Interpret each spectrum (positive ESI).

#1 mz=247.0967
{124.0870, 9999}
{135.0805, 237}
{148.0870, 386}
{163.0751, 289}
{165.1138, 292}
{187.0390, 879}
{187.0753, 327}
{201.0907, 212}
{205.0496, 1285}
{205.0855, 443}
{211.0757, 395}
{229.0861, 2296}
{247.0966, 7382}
Likely formula C14H14O4 ([M+H]+, ion C14H15O4+). Eluted at 9.0 min.

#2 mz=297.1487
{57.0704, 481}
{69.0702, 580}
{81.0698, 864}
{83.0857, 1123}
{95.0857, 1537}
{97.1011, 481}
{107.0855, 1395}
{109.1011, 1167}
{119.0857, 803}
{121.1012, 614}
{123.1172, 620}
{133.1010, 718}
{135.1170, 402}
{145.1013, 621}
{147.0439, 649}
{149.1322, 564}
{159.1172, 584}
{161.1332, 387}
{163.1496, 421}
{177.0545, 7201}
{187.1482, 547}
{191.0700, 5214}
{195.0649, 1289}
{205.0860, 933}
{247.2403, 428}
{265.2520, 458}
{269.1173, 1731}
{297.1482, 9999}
Likely formula C19H20O3 ([M+H]+, ion C19H21O3+). Eluted at 8.1 min.
Peak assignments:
- 57.0704 C4H9+
- 69.0702 C5H9+
- 81.0698 C6H9+
- 83.0857 C6H11+
- 95.0857 C7H11+
- 97.1011 C7H13+
- 107.0855 C8H11+ (loss of C11H10O3)
- 109.1011 C8H13+ (loss of C11H8O3)
- 119.0857 C9H11+ (loss of C10H10O3)
- 123.1172 C9H15+ (loss of C10H6O3)
- 147.0439 C9H7O2+ (loss of C10H14O)
- 149.1322 C11H17+ (loss of C8H4O3)
- 177.0545 C10H9O3+ (loss of C9H12)
- 191.0700 C11H11O3+ (loss of C8H10)
- 205.0860 C12H13O3+ (loss of C7H8)
- 269.1173 C17H17O3+ (loss of C2H4)
- 297.1482 C19H21O3+ precursor

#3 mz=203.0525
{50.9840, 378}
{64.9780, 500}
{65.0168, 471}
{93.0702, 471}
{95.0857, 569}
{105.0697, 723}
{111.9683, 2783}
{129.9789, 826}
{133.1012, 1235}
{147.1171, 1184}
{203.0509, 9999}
Fragments with one fitting formula: 105.0697 C8H9+. Eluted at 11.9 min.

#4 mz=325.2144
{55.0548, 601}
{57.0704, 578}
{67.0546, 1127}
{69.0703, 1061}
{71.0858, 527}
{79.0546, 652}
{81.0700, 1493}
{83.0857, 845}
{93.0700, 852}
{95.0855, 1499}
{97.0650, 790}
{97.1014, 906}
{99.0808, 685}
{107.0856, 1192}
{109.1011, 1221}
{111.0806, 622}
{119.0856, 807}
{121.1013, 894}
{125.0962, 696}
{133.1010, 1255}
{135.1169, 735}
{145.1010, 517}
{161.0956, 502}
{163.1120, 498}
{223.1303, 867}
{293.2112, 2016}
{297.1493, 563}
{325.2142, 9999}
Fragments with one fitting formula: 163.1120 C11H15O+, 125.0962 C8H13O+, 119.0856 C9H11+, 111.0806 C7H11O+, 109.1011 C8H13+, 107.0856 C8H11+, 99.0808 C6H11O+, 97.1014 C7H13+, 97.0650 C6H9O+, 95.0855 C7H11+, 93.0700 C7H9+, 83.0857 C6H11+, 81.0700 C6H9+, 79.0546 C6H7+, 71.0858 C5H11+, 69.0703 C5H9+, 67.0546 C5H7+. Eluted at 7.5 min.

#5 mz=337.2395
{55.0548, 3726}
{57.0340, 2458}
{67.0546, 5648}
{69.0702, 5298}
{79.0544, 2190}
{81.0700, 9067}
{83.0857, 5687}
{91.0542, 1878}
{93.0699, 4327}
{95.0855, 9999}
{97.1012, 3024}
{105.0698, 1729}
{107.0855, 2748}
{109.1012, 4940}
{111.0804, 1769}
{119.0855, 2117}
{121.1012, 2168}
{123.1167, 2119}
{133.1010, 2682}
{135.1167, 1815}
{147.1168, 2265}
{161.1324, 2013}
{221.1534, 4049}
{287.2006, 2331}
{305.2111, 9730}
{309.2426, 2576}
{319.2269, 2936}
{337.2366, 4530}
Best ion formula, uncertain: C20H33O4+. Eluted at 7.4 min.
Peak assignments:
- 55.0548 C4H7+
- 57.0340 C3H5O+
- 67.0546 C5H7+
- 69.0702 C5H9+
- 79.0544 C6H7+
- 81.0700 C6H9+
- 83.0857 C6H11+
- 91.0542 C7H7+
- 93.0699 C7H9+
- 95.0855 C7H11+
- 97.1012 C7H13+
- 105.0698 C8H9+
- 107.0855 C8H11+
- 109.1012 C8H13+
- 111.0804 C7H11O+
- 119.0855 C9H11+
- 123.1167 C9H15+
- 221.1534 C14H21O2+ (loss of C6H12O2)
- 287.2006 C19H27O2+ (loss of CH6O2)
- 305.2111 C19H29O3+ (loss of CH4O)
- 309.2426 C19H33O3+ (loss of CO)
- 319.2269 C20H31O3+ (loss of H2O)
- 337.2366 C20H33O4+ precursor

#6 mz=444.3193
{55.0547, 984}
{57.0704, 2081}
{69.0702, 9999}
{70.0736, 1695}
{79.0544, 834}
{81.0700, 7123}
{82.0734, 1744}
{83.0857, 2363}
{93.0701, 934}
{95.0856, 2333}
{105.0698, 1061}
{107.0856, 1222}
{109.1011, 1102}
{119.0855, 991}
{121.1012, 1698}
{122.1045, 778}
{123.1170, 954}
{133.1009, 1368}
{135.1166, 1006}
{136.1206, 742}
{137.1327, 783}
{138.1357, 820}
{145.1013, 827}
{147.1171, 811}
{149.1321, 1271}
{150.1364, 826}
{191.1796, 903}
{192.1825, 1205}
Ion formula C28H43O4+; adduct and structure open. What was isolated is the M+1 isotope of that ion. Eluted at 8.3 min.

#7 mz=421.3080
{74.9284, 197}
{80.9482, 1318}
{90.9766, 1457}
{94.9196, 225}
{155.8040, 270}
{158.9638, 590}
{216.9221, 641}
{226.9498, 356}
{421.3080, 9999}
Ion formula C27H42NaO2+; adduct and structure open. Another ion of the same compound would help confirm this. Eluted at 9.1 min.

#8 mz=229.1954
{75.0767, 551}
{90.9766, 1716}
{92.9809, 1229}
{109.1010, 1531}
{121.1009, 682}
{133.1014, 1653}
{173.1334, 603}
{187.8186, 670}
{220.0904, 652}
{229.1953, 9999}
Best ion formula, uncertain: C17H25+. May be an in-source fragment. Eluted at 8.8 min.

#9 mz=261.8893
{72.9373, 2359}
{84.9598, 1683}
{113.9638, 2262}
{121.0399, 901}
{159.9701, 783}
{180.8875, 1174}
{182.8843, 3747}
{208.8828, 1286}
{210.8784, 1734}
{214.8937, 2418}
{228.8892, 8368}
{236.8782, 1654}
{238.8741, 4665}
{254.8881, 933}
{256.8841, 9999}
Reads as inorganic or metal-containing ion. Eluted at 12.0 min.

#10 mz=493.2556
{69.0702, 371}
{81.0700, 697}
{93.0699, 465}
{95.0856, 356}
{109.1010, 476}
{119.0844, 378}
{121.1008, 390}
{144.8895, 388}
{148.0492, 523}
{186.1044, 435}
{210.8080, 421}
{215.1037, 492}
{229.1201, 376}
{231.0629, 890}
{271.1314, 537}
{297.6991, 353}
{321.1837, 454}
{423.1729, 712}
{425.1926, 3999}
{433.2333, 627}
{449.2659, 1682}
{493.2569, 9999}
Losses from the precursor: CO2 to 449.2659, C2H4O2 to 433.2333, C5H8 to 425.1926. Fragments with one fitting formula: 109.1010 C8H13+, 95.0856 C7H11+, 93.0699 C7H9+, 81.0700 C6H9+, 69.0702 C5H9+. Eluted at 7.8 min.

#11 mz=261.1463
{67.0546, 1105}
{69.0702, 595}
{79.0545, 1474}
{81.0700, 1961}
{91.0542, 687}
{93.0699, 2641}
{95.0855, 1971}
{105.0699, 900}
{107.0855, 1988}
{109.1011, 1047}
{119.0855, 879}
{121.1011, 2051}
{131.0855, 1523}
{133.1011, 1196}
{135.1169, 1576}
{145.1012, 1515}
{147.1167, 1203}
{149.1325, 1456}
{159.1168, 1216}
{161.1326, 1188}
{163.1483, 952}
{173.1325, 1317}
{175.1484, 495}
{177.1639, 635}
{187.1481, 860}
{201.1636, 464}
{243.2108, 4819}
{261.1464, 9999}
Best ion formula, uncertain: C14H22NaO3+. Eluted at 7.4 min.
Peak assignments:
- 67.0546 C5H7+ (loss of C9H15NaO3)
- 69.0702 C5H9+ (loss of C9H13NaO3)
- 79.0545 C6H7+ (loss of C8H15NaO3)
- 81.0700 C6H9+ (loss of C8H13NaO3)
- 91.0542 C7H7+ (loss of C7H15NaO3)
- 93.0699 C7H9+ (loss of C7H13NaO3)
- 95.0855 C7H11+ (loss of C7H11NaO3)
- 105.0699 C8H9+ (loss of C6H13NaO3)
- 107.0855 C8H11+ (loss of C6H11NaO3)
- 109.1011 C8H13+ (loss of C6H9NaO3)
- 119.0855 C9H11+ (loss of C5H11NaO3)
- 149.1325 C11H17+ (loss of C3H5NaO3)
- 163.1483 C12H19+ (loss of C2H3NaO3)
- 175.1484 C13H19+ (loss of CH3NaO3)
- 177.1639 C13H21+ (loss of CHNaO3)
- 187.1481 C14H19+ (loss of H3NaO3)
- 261.1464 C14H22NaO3+ precursor

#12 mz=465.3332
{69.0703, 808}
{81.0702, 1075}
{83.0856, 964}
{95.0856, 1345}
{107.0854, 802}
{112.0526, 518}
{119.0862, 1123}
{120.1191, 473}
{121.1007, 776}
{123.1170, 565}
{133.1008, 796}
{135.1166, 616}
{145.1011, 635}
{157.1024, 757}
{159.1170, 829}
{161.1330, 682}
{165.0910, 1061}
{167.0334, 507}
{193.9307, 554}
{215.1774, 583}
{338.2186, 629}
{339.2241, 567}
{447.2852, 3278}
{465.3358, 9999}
Best ion formula, uncertain: C29H46NaO3+. Another ion of the same compound would help confirm this. Eluted at 7.5 min.
Peak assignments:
- 69.0703 C5H9+
- 81.0702 C6H9+
- 83.0856 C6H11+
- 95.0856 C7H11+
- 107.0854 C8H11+
- 119.0862 C9H11+
- 123.1170 C9H15+
- 165.0910 C10H13O2+
- 465.3358 C29H46NaO3+ precursor

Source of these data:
Source given for the study: environmental samples
Mass spectrometer: Q Exactive
Preparation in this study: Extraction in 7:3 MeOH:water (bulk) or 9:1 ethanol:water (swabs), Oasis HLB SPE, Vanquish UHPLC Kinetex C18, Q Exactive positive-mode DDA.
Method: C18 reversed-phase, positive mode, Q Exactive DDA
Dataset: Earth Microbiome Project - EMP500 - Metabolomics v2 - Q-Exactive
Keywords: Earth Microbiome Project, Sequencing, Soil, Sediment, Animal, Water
